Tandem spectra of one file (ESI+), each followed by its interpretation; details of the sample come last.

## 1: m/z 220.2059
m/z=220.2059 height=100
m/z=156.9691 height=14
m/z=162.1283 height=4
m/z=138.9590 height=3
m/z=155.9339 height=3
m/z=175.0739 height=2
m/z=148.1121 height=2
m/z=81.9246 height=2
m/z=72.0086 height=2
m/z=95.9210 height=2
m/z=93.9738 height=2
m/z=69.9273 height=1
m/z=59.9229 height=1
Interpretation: Reads as inorganic or metal-containing ion. Eluted at 565 s.

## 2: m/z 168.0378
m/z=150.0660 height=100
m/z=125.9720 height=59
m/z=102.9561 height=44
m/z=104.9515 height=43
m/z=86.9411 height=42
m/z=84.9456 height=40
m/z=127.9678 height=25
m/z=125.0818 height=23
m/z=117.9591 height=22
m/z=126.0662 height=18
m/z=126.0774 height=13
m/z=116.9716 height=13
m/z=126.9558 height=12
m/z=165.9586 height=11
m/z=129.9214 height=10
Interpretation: Reads as inorganic or metal-containing ion. A better scan would help confirm this. Eluted at 571 s.

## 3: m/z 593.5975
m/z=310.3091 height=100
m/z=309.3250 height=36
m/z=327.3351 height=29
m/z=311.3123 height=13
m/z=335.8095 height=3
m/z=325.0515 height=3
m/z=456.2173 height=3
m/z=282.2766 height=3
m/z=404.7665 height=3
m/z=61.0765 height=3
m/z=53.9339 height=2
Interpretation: [M+H]+ of C38H76N2O2; probably CCCCCCCCCCCCCCCCCC(=O)NCCNC(=O)CCCCCCCCCCCCCCCCC or a near isomer. Class: Fatty Acyls. Eluted at 571 s.
Structure candidates for C38H76N2O2 [M+H]+, most likely first: CCCCCCCCCCCCCCCCCC(=O)NCCNC(=O)CCCCCCCCCCCCCCCCC: 0.75; not listed: 0.25

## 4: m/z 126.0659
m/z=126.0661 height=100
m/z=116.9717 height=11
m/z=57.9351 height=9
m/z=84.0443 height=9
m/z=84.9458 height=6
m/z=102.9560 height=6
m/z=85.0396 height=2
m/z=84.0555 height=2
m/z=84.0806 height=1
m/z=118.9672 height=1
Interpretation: Precursor loses C2H2O to 84.0555. Ion formula probably C5H8N3O+. A better scan would help confirm this. Eluted at 573 s.

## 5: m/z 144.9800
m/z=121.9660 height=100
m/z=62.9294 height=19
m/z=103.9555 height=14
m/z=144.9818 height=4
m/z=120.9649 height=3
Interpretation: Reads as inorganic or metal-containing ion. A better scan would help confirm this. Eluted at 575 s.

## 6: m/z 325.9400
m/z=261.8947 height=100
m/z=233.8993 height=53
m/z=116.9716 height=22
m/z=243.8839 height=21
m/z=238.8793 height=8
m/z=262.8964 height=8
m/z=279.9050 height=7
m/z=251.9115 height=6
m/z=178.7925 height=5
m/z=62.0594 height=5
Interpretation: Reads as inorganic or metal-containing ion. Eluted at 576 s.

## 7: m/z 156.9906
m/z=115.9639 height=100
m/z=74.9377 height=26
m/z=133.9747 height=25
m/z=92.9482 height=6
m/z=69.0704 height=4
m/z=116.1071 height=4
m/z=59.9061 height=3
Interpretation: Reads as inorganic or metal-containing ion. Eluted at 576 s.

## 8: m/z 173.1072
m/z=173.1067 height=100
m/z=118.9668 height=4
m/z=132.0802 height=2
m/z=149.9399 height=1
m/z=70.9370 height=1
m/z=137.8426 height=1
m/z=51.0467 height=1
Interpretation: Ion formula probably C11H13N2+. A better scan would help confirm this. Eluted at 577 s.

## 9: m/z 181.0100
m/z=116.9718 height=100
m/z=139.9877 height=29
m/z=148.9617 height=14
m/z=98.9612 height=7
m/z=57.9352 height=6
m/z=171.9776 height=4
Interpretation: Reads as inorganic or metal-containing ion. Eluted at 580 s.

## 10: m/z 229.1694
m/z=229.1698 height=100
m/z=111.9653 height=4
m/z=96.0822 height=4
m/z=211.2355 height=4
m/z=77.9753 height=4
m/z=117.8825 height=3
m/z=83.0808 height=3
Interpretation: Ion formula probably C15H21N2+. A better scan would help confirm this. Eluted at 582 s.

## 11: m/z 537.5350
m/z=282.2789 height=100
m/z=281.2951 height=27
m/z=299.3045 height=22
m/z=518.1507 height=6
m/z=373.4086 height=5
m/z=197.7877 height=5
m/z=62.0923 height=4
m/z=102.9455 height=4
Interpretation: [M+H]+ of C34H68N2O2; probably N-[2-(hexadecanoylamino)ethyl]hexadecanamide, CCCCCCCCCCCCCCCC(=O)NCCNC(=O)CCCCCCCCCCCCCCC or a near isomer. Class: Fatty Acyls. Eluted at 583 s.
Structure candidates for C34H68N2O2 [M+H]+, most likely first: N-[2-(hexadecanoylamino)ethyl]hexadecanamide, CCCCCCCCCCCCCCCC(=O)NCCNC(=O)CCCCCCCCCCCCCCC: 0.72; 2-hexyl-N-[2-(2-hexyldecanoylamino)ethyl]decanamide, CCCCCCCCC(CCCCCC)C(=O)NCCNC(=O)C(CCCCCC)CCCCCCCC: 0.04; not listed: 0.24

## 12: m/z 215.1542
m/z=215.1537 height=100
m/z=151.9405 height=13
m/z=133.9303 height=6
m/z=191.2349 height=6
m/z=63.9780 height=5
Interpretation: Reads as inorganic or metal-containing ion. A better scan would help confirm this. Eluted at 585 s.

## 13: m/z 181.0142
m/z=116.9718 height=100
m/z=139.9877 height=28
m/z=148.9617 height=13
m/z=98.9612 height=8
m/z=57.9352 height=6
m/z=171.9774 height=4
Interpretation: Reads as inorganic or metal-containing ion. Eluted at 590 s.

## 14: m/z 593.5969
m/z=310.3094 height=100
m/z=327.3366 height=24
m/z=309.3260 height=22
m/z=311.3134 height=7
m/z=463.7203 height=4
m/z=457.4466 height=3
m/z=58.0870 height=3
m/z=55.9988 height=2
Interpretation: [M+H]+ of C38H76N2O2; probably CCCCCCCCCCCCCCCCCC(=O)NCCNC(=O)CCCCCCCCCCCCCCCCC or a near isomer. Class: Fatty Acyls. Eluted at 593 s.
Structure candidates for C38H76N2O2 [M+H]+, most likely first: CCCCCCCCCCCCCCCCCC(=O)NCCNC(=O)CCCCCCCCCCCCCCCCC: 0.75; not listed: 0.25

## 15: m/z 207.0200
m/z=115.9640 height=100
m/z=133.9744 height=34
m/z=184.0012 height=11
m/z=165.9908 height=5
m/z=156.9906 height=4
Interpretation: Reads as inorganic or metal-containing ion. A better scan would help confirm this. Eluted at 598 s.

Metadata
Species: Rattus
Acquired on: Q Exactive
Preparation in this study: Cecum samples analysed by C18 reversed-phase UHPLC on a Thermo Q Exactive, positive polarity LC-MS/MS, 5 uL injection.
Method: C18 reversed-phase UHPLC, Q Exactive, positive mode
Material: cecum
Project: SEED - Rat Cecum
